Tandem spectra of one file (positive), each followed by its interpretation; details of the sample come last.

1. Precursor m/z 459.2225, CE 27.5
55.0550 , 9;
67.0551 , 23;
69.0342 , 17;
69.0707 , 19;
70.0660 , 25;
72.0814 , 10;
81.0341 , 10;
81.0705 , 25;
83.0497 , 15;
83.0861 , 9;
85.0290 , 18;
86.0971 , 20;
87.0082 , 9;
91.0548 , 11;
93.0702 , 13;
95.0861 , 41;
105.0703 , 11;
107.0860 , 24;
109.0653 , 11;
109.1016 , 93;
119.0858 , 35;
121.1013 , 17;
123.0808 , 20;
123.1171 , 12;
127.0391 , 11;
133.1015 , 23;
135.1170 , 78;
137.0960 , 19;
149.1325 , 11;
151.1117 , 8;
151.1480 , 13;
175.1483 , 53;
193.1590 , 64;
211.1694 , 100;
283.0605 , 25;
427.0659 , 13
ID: Neutral losses: C12H20O10 to 135.1170. Fragments with one fitting formula: 151.1480 C11H19+, 151.1117 C10H15O+, 149.1325 C11H17+, 137.0960 C9H13O+, 135.1170 C10H15+, 133.1015 C10H13+, 127.0391 C6H7O3+, 123.1171 C9H15+, 123.0808 C8H11O+, 121.1013 C9H13+, 119.0858 C9H11+, 109.1016 C8H13+, 109.0653 C7H9O+, 107.0860 C8H11+, 105.0703 C8H9+, 95.0861 C7H11+, 93.0702 C7H9+, 91.0548 C7H7+, 87.0082 C3H3O3+, 86.0971 C5H12N+, 85.0290 C4H5O2+, 83.0861 C6H11+, 83.0497 C5H7O+, 81.0705 C6H9+, 81.0341 C5H5O+, 72.0814 C4H10N+.

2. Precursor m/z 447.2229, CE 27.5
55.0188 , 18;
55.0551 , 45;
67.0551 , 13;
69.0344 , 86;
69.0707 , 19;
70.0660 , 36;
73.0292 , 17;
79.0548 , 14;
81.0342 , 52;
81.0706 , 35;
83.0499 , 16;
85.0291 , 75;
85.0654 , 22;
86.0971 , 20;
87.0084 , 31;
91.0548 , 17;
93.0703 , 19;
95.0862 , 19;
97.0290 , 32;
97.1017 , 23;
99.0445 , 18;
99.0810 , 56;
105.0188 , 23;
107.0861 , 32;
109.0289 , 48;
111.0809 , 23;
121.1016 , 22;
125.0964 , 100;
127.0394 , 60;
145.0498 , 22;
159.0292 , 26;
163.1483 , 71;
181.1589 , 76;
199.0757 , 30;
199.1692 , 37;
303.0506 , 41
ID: Fragments with one fitting formula: 163.1483 C12H19+, 159.0292 C6H7O5+, 145.0498 C6H9O4+, 127.0394 C6H7O3+, 125.0964 C8H13O+, 121.1016 C9H13+, 111.0809 C7H11O+, 109.0289 C6H5O2+, 107.0861 C8H11+, 105.0188 C3H5O4+, 99.0810 C6H11O+, 99.0445 C5H7O2+, 97.1017 C7H13+, 97.0290 C5H5O2+, 95.0862 C7H11+, 93.0703 C7H9+, 91.0548 C7H7+, 86.0971 C5H12N+, 85.0654 C5H9O+, 79.0548 C6H7+.

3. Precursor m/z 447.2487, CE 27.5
55.0551 , 2 "C4H7+";
57.0343 , 2 "C3H5O+";
57.0708 , 11 "C4H9+";
67.0552 , 3 "C5H7+";
69.0705 , 3 "C5H9+";
71.0863 , 8 "C5H11+";
73.0475 , 2;
81.0704 , 2 "C6H9+";
83.0862 , 2 "C6H11+";
85.1019 , 3 "C6H13+";
88.0221 , 1;
91.0579 , 2;
95.0864 , 4 "C7H11+";
97.1019 , 1 "C7H13+";
103.0759 , 1;
109.1017 , 2 "C8H13+";
123.1166 , 1;
134.9820 , 27 "CH5NaO4P+";
176.0078 , 1;
176.9923 , 1 "C3H7NaO5P+";
209.0189 , 3 "C4H11NaO6P+";
313.2740 , 16 "C19H37O3+";
335.2563 , 1 "C19H36NaO3+";
353.2680 , 3 "C19H38NaO4+ loss of CH3O3P";
361.0271 , 2;
415.2231 , 2 "C19H37NaO6P+ loss of CH4O";
429.2378 , 2 "C20H39NaO6P+ loss of H2O";
447.2485 , 100 "precursor"
ID: [M+Na]+ of C20H41O7P; a weak lead is CCCCCCCCCCCCCCCC(=O)OCC(O)COP(=O)(O)OC or something close to it. Estimated probability 0.51.
Ranked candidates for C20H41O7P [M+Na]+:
  CCCCCCCCCCCCCCCC(=O)OCC(O)COP(=O)(O)OC: 0.51
  CCCCCCCCCCCCCCCC(=O)OC(CO)COP(=O)(O)OC (in silico): 0.05
  none of these: 0.44

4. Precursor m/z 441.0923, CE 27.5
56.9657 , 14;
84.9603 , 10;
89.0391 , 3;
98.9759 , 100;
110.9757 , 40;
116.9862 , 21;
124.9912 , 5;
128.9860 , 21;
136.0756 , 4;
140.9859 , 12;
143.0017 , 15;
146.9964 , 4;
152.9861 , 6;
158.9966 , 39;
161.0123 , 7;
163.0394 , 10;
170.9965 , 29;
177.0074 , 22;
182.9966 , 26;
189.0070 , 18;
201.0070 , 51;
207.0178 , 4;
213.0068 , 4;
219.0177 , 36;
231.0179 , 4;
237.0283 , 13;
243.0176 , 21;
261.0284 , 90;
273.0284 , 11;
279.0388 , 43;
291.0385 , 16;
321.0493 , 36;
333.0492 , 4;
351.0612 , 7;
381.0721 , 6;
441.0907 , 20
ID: Likely metal adduct ion. Estimated probability 0.61.

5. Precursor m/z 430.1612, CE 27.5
60.0453 , 19 "C2H6NO+";
70.0295 , 4;
107.0495 , 3;
118.0653 , 4;
119.0732 , 22 "C8H9N+•";
122.0601 , 4 "C7H8NO+";
130.0651 , 3;
134.0601 , 13 "C8H8NO+";
135.0680 , 25 "C8H9NO+•";
146.0600 , 5 "C9H8NO+";
150.0552 , 6 "C8H8NO2+";
159.0679 , 9;
235.0754 , 3;
237.0912 , 4;
240.1017 , 3;
241.0856 , 5 "C15H13O3+";
252.1020 , 9 "C16H14NO2+";
254.1177 , 7 "C16H16NO2+";
269.1288 , 22 "C16H17N2O2+";
270.1121 , 20 "C16H16NO3+";
280.0972 , 5 "C17H14NO3+";
282.1134 , 4;
293.1296 , 7 "C18H17N2O2+";
294.1125 , 5 "C18H16NO3+";
298.1068 , 5;
311.1384 , 7;
315.1338 , 34 "C17H19N2O4+";
339.1339 , 11 "C19H19N2O4+ loss of C2H5NO3";
367.1291 , 7 "C20H19N2O5+ loss of CH5NO2";
384.1558 , 3;
385.1393 , 100 "C20H21N2O6+ loss of CH3NO";
386.1418 , 3;
395.1228 , 4;
412.1506 , 12 "C21H22N3O6+ loss of H2O";
413.1333 , 5;
430.1611 , 27 "precursor"
ID: [M+H]+ of C21H23N3O7; a weak lead is NC1Cc2ccc(O)c(c2)Oc2ccc(cc2)CC(C(=O)O)NC(=O)C(CO)NC1=O or something close to it. Estimated probability 0.52.
Ranked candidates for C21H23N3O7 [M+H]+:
  NC1Cc2ccc(O)c(c2)Oc2ccc(cc2)CC(C(=O)O)NC(=O)C(CO)NC1=O: 0.41
  none of these: 0.59

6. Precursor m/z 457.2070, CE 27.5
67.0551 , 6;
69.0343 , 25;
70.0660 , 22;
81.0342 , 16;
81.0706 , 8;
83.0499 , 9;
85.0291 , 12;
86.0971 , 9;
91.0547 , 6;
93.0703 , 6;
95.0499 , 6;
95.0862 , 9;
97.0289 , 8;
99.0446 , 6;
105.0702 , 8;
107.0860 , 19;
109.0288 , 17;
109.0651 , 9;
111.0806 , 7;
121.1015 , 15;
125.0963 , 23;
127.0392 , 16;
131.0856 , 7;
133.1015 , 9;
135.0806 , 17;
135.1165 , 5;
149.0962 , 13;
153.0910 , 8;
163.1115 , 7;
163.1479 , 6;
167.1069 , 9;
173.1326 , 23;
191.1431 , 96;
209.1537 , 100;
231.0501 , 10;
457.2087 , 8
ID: Fragments with one fitting formula: 173.1326 C13H17+, 163.1479 C12H19+, 149.0962 C10H13O+, 135.0806 C9H11O+, 133.1015 C10H13+, 131.0856 C10H11+, 127.0392 C6H7O3+, 125.0963 C8H13O+, 121.1015 C9H13+, 111.0806 C7H11O+, 109.0651 C7H9O+, 109.0288 C6H5O2+, 107.0860 C8H11+, 105.0702 C8H9+, 99.0446 C5H7O2+, 97.0289 C5H5O2+, 95.0862 C7H11+, 93.0703 C7H9+, 91.0547 C7H7+, 86.0971 C5H12N+, 85.0291 C4H5O2+, 81.0706 C6H9+, 81.0342 C5H5O+.

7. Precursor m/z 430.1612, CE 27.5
60.0453 , 18 "C2H6NO+";
70.0295 , 3;
118.0650 , 4;
119.0733 , 21 "C8H9N+•";
122.0603 , 3;
130.0654 , 2;
134.0602 , 11 "C8H8NO+";
135.0680 , 26 "C8H9NO+•";
146.0600 , 3;
150.0553 , 5 "C8H8NO2+";
159.0681 , 9;
174.0550 , 3;
225.0915 , 2;
235.0762 , 2;
237.0911 , 3;
240.1014 , 4;
241.0862 , 4 "C15H13O3+";
252.1021 , 8 "C16H14NO2+";
254.1177 , 5 "C16H16NO2+";
269.1287 , 21 "C16H17N2O2+";
270.1125 , 18 "C16H16NO3+";
280.0968 , 3;
282.1136 , 2;
293.1289 , 7 "C18H17N2O2+";
294.1128 , 4;
298.1071 , 5 "C17H16NO4+";
311.1396 , 5 "C18H19N2O3+";
315.1340 , 33 "C17H19N2O4+";
339.1337 , 9 "C19H19N2O4+ loss of C2H5NO3";
367.1293 , 9 "C20H19N2O5+ loss of CH5NO2";
385.1396 , 100 "C20H21N2O6+ loss of CH3NO";
386.1422 , 3;
395.1257 , 4;
412.1500 , 10 "C21H22N3O6+ loss of H2O";
413.1335 , 6;
430.1612 , 22 "precursor"
ID: [M+H]+ of C21H23N3O7; a weak lead is NC1Cc2ccc(O)c(c2)Oc2ccc(cc2)CC(C(=O)O)NC(=O)C(CO)NC1=O or something close to it. Likely class: Carboxylic acids and derivatives. Estimated probability 0.52.
Ranked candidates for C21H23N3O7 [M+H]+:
  NC1Cc2ccc(O)c(c2)Oc2ccc(cc2)CC(C(=O)O)NC(=O)C(CO)NC1=O: 0.41
  none of these: 0.59

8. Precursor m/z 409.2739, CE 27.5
55.0551 , 20 "C4H7+";
67.0551 , 17 "C5H7+";
79.0550 , 21 "C6H7+";
81.0707 , 28 "C6H9+";
91.0548 , 42 "C7H7+";
93.0705 , 41 "C7H9+";
95.0498 , 47 "C6H7O+";
95.0861 , 25 "C7H11+";
105.0704 , 100 "C8H9+";
107.0860 , 21 "C8H11+";
117.0704 , 13 "C9H9+";
119.0859 , 62 "C9H11+";
121.0650 , 16 "C8H9O+";
121.1014 , 14 "C9H13+";
123.0809 , 16 "C8H11O+";
131.0857 , 24 "C10H11+";
133.1016 , 15 "C10H13+";
135.0809 , 10 "C9H11O+";
142.0781 , 13 "C11H10+•";
143.0859 , 12 "C11H11+";
145.1013 , 33 "C11H13+";
147.0806 , 19 "C10H11O+";
147.1170 , 41 "C11H15+";
149.0963 , 15 "C10H13O+";
151.0753 , 18 "C9H11O2+";
157.1013 , 15 "C12H13+";
159.1172 , 11 "C12H15+";
165.0911 , 29 "C10H13O2+";
169.1011 , 12 "C13H13+";
175.1118 , 29 "C12H15O+";
183.1166 , 10 "C14H15+";
201.1275 , 10 "C14H17O+";
203.1431 , 16 "C14H19O+";
221.1537 , 63 "C14H21O2+";
234.1618 , 15 "C15H22O2+•";
409.2737 , 36 "precursor"
ID: Ion C27H37O3+, likely [M+H]+ of C27H36O3; structure open. Estimated probability 0.81.
Ranked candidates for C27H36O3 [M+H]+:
  Apo-10'-violaxanthal, CC(C=CC=O)=CC=CC=C(C)C=CC=C(C)C=CC12OC1(C)CC(O)CC2(C)C: 0.23
  CC(C=CC=O)=CC=CC=C(C)C=CC=C(C)C1C=C2C(C)(C)CC(O)CC2(C)O1 (in silico): 0.05
  CC(=O)CCCC(C)(C)C(=O)C=CC(C)=CC=CC(C)=CC=CC=C(C)C=CC=O: 0.03
  none of these: 0.69

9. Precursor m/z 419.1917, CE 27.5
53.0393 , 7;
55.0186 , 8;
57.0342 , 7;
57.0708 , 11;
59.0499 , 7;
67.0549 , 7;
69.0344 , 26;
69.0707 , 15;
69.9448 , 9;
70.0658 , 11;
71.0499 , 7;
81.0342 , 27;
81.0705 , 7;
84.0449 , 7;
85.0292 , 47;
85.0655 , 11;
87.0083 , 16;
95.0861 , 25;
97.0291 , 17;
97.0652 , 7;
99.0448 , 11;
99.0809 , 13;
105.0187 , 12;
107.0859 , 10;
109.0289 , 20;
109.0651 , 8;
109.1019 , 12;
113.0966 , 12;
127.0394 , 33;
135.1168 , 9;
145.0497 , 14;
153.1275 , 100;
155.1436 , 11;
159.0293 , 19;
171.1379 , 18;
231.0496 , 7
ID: Neutral losses: C12H20O10 to 95.0861. Fragments with one fitting formula: 171.1379 C10H19O2+, 159.0293 C6H7O5+, 155.1436 C10H19O+, 153.1275 C10H17O+, 145.0497 C6H9O4+, 135.1168 C10H15+, 127.0394 C6H7O3+, 113.0966 C7H13O+, 109.1019 C8H13+, 109.0651 C7H9O+, 109.0289 C6H5O2+, 107.0859 C8H11+, 105.0187 C3H5O4+, 99.0809 C6H11O+, 99.0448 C5H7O2+, 97.0652 C6H9O+, 97.0291 C5H5O2+, 95.0861 C7H11+, 87.0083 C3H3O3+, 84.0449 C4H6NO+, 81.0705 C6H9+.

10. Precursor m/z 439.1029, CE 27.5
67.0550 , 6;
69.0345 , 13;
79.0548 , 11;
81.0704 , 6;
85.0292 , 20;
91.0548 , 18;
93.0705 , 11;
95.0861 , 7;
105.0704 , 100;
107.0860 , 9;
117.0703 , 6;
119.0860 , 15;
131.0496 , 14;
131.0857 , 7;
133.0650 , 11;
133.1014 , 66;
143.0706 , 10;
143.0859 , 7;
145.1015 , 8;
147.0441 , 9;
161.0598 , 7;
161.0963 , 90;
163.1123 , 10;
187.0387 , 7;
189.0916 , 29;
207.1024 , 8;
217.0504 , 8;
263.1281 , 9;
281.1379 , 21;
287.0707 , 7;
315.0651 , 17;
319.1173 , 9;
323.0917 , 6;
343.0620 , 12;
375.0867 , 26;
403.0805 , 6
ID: Neutral losses: CH2O2 + H2O to 375.0867. Tentative formulas, best first: C23H19O9+ 0.78. Assuming C23H19O9+: fragments: 375.0867 C22H15O6+, 323.0917 C19H15O5+, 315.0651 C20H11O4+, 287.0707 C19H11O3+, 217.0504 C12H9O4+, 189.0916 C12H13O2+, 187.0387 C11H7O3+, 161.0963 C11H13O+, 161.0598 C10H9O2+, 147.0441 C9H7O2+, 145.1015 C11H13+, 143.0859 C11H11+, 143.0706 C7H11O3+, 133.0650 C9H9O+, 131.0857 C10H11+, 131.0496 C9H7O+, 119.0860 C9H11+, 117.0703 C9H9+, 107.0860 C8H11+, 105.0704 C8H9+, 95.0861 C7H11+, 93.0705 C7H9+, 91.0548 C7H7+, 85.0292 C4H5O2+, 81.0704 C6H9+, 79.0548 C6H7+, 69.0345 C4H5O+, 67.0550 C5H7+.

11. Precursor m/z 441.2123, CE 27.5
57.0345 , 3;
67.0551 , 7 "C5H7+";
69.0343 , 27 "C4H5O+";
69.0707 , 6 "C5H9+";
79.0548 , 3;
81.0342 , 19 "C5H5O+";
81.0706 , 9 "C6H9+";
83.0862 , 3;
85.0291 , 11 "C4H5O2+";
87.0082 , 5 "C3H3O3+";
91.0546 , 4;
93.0705 , 8 "C7H9+";
95.0861 , 8 "C7H11+";
97.0290 , 8 "C5H5O2+";
99.0445 , 5 "C5H7O2+";
105.0704 , 5 "C8H9+";
107.0860 , 9 "C8H11+";
109.0288 , 15 "C6H5O2+";
109.0651 , 5 "C7H9O+";
109.1015 , 13 "C8H13+";
111.0809 , 8 "C7H11O+";
119.0859 , 9 "C9H11+";
121.1016 , 5 "C9H13+";
123.0808 , 6 "C8H11O+";
123.1170 , 4;
127.0392 , 17 "C6H7O3+";
133.1013 , 9 "C10H13+";
135.1169 , 11 "C10H15+";
137.0962 , 100 "C9H13O+";
145.0495 , 4;
145.1012 , 3;
165.0913 , 4;
175.1483 , 15 "C13H19+";
193.1589 , 98 "C13H21O+";
231.0502 , 11 "C9H11O7+";
441.2127 , 9 "precursor"
ID: Ion C22H33O9+, likely [M+H]+ of C22H32O9; structure open. Estimated probability 0.77.

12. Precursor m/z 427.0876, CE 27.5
69.0344 , 5 "C4H5O+";
70.0660 , 6;
72.0815 , 2;
81.0342 , 5 "C5H5O+";
85.0291 , 7 "C4H5O2+";
87.0084 , 3;
97.0291 , 3;
109.0288 , 6 "C6H5O2+";
123.0444 , 12 "C7H7O2+";
127.0393 , 7 "C6H7O3+";
133.0286 , 10 "C8H5O2+";
135.0446 , 2;
151.0390 , 5 "C8H7O3+";
159.0289 , 3;
179.0340 , 100 "C9H7O4+"
ID: [M+H]+ of C18H18O12; a weak lead is O=C(O)CC(=O)OCC1OC(Oc2cc3ccc(=O)oc3cc2O)C(O)C(O)C1O or something close to it. Estimated probability 0.53.
Ranked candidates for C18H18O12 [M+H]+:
  O=C(O)CC(=O)OCC1OC(Oc2cc3ccc(=O)oc3cc2O)C(O)C(O)C1O: 0.16
  O=C(O)CC(=O)OCC1OC(Oc2c(O)ccc3ccc(=O)oc23)C(O)C(O)C1O (in silico): 0.06
  O=C(O)CC(=O)OCC1OC(Oc2ccc3ccc(=O)oc3c2O)C(O)C(O)C1O (in silico): 0.06
  none of these: 0.72

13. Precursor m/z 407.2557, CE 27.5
57.0344 , 5 "C3H5O+";
57.0707 , 5 "C4H9+";
71.0863 , 5 "C5H11+";
81.0708 , 3;
85.1018 , 2;
95.0861 , 3;
113.0002 , 100 "CH6O4P+";
169.0262 , 92 "C4H10O5P+"
ID: Ion C20H40O6P+, likely [M+H]+ of C20H39O6P; structure open. Estimated probability 0.81.
Ranked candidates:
  CCCCCCCCCCCCCCCC(=O)OCC1COP(=O)(OC)O1 as [M+H]+ (in silico): 0.16
  CCCCCCCCCCCCCCCC(=O)OCC(O)COP(=O)(O)OC as [M+H-H2O]+: 0.09
  none of these: 0.75

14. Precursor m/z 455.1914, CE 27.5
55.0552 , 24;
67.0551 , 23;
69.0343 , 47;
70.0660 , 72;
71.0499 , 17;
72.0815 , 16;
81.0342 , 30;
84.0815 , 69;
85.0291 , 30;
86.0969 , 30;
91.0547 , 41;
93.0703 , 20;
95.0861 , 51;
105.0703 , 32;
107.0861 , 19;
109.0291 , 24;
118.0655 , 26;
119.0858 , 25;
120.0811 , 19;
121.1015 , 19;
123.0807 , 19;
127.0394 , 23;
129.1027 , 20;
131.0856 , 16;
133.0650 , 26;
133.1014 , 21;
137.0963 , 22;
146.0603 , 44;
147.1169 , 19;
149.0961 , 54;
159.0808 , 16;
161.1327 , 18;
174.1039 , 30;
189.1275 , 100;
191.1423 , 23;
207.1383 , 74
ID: Neutral losses: C12H20O10 to 131.0856. Fragments with one fitting formula: 161.1327 C12H17+, 149.0961 C10H13O+, 147.1169 C11H15+, 137.0963 C9H13O+, 133.1014 C10H13+, 131.0856 C10H11+, 129.1027 C6H13N2O+, 127.0394 C6H7O3+, 123.0807 C8H11O+, 121.1015 C9H13+, 120.0811 C8H10N+, 119.0858 C9H11+, 118.0655 C8H8N+, 109.0291 C6H5O2+, 107.0861 C8H11+, 105.0703 C8H9+, 95.0861 C7H11+, 93.0703 C7H9+, 91.0547 C7H7+, 86.0969 C5H12N+, 85.0291 C4H5O2+.

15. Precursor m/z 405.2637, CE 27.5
55.0188 , 22 "C3H3O+";
55.0551 , 50 "C4H7+";
67.0551 , 84 "C5H7+";
69.0343 , 42 "C4H5O+";
69.0707 , 46 "C5H9+";
79.0550 , 73 "C6H7+";
81.0343 , 34 "C5H5O+";
81.0707 , 83 "C6H9+";
83.0862 , 21 "C6H11+";
91.0549 , 77 "C7H7+";
93.0705 , 77 "C7H9+";
95.0861 , 64 "C7H11+";
97.0291 , 19 "C5H5O2+";
105.0704 , 74 "C8H9+";
107.0861 , 54 "C8H11+";
109.1015 , 32 "C8H13+";
113.0002 , 92;
117.0702 , 39 "C9H9+";
119.0858 , 52 "C9H11+";
121.1015 , 37 "C9H13+";
129.0700 , 29 "C10H9+";
131.0859 , 52 "C10H11+";
133.1013 , 34 "C10H13+";
135.1172 , 24 "C10H15+";
143.0859 , 24 "C11H11+";
145.1013 , 44 "C11H13+";
147.1171 , 26 "C11H15+";
157.1016 , 23 "C12H13+";
159.1169 , 35 "C12H15+";
161.1331 , 19 "C12H17+";
169.0262 , 100;
171.1169 , 21 "C13H15+";
173.1323 , 25 "C13H17+";
369.2421 , 51 "C24H33O3+ loss of 2 H2O";
387.2528 , 54 "C24H35O4+ loss of H2O";
405.2639 , 94 "precursor"
ID: Ion C24H37O5+, likely [M+H]+ of C24H36O5; structure open. Estimated probability 0.74.

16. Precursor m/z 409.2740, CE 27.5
55.0552 , 20 "C4H7+";
67.0551 , 16 "C5H7+";
79.0549 , 21 "C6H7+";
81.0706 , 25 "C6H9+";
91.0549 , 31 "C7H7+";
93.0706 , 35 "C7H9+";
95.0498 , 51 "C6H7O+";
95.0861 , 23 "C7H11+";
105.0703 , 100 "C8H9+";
107.0860 , 24 "C8H11+";
109.0653 , 11 "C7H9O+";
117.0703 , 12 "C9H9+";
119.0859 , 67 "C9H11+";
121.0651 , 15 "C8H9O+";
121.1013 , 12 "C9H13+";
123.0806 , 18 "C8H11O+";
131.0860 , 21 "C10H11+";
133.1014 , 16 "C10H13+";
135.0808 , 11 "C9H11O+";
142.0775 , 10 "C11H10+•";
143.0860 , 14 "C11H11+";
145.1012 , 33 "C11H13+";
147.0806 , 20 "C10H11O+";
147.1170 , 44 "C11H15+";
149.0965 , 15 "C10H13O+";
151.0754 , 18 "C9H11O2+";
157.1016 , 16 "C12H13+";
159.1171 , 12 "C12H15+";
165.0912 , 31 "C10H13O2+";
175.1122 , 29 "C12H15O+";
183.1172 , 10 "C14H15+";
201.1285 , 10 "C14H17O+";
203.1433 , 15 "C14H19O+";
221.1538 , 62 "C14H21O2+";
234.1618 , 20 "C15H22O2+•";
409.2737 , 41 "precursor"
ID: Ion C27H37O3+, likely [M+H]+ of C27H36O3; structure open. Estimated probability 0.80.
Ranked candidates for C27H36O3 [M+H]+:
  Apo-10'-violaxanthal, CC(C=CC=O)=CC=CC=C(C)C=CC=C(C)C=CC12OC1(C)CC(O)CC2(C)C: 0.23
  CC(C=CC=O)=CC=CC=C(C)C=CC=C(C)C1C=C2C(C)(C)CC(O)CC2(C)O1 (in silico): 0.05
  CC(=O)CCCC(C)(C)C(=O)C=CC(C)=CC=CC(C)=CC=CC=C(C)C=CC=O: 0.03
  none of these: 0.69

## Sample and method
Study organism: Ficus carica
MS platform: Q Exactive
Study: Reference metabolome of Ficus carica, several tissues, redundant spectra removed
